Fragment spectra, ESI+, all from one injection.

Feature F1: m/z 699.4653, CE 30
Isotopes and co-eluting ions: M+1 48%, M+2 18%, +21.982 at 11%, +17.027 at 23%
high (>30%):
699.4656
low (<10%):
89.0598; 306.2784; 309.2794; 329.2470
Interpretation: Ion C36H68NaO11+, likely [M+Na]+ of C36H68O11; structure open. Likely class: Fatty Acyls. Another ion of the same compound would help confirm this. (p = 0.87). RT = 7.2 min.
Peaks:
- m/z 89.0598 C4H9O2+
- m/z 309.2794 C20H37O2+
- m/z 329.2470 C22H33O2+
- m/z 699.4656 precursor

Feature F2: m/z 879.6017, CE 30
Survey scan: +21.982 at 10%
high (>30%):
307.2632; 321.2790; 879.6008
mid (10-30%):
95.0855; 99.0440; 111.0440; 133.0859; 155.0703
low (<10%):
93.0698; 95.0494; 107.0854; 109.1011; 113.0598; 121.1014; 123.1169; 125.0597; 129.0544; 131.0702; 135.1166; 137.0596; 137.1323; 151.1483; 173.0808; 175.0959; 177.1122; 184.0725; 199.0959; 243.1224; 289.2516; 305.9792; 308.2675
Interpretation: Small ions: 173.0808 C8H13O4+, 155.0703 C8H11O3+, 133.0859 C6H13O3+, 131.0702 C6H11O3+, 125.0597 C7H9O2+, 111.0440 C6H7O2+, 109.1011 C8H13+, 99.0440 C5H7O2+, 95.0855 C7H11+. Commonly read as 133.0859 (polyethylene glycol unit), though other structures fit. RT = 7.2 min

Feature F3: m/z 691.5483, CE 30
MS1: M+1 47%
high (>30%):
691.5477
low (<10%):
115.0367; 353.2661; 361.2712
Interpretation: Ion C40H76NaO7+, likely [M+Na]+ of C40H76O7; structure open. Another ion of the same compound would help confirm this. (p = 0.74). RT = 7.2 min.
Peaks:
- m/z 115.0367 C3H8NaO3+
- m/z 353.2661 C19H38NaO4+
- m/z 361.2712 C21H38NaO3+
- m/z 691.5477 precursor

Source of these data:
Organism or sample type: Lacticaseibacillus casei
Mass spectrometer: Thermo Orbitrap Exploris 120
Dose: 1.5 mM
Method: positive ion mode, reversed phase
Medium: MRS
Treatment: hydrogen peroxide oxidative stress
Material: bacterial cells
Genotype: wild type
Time: 2 hours
Data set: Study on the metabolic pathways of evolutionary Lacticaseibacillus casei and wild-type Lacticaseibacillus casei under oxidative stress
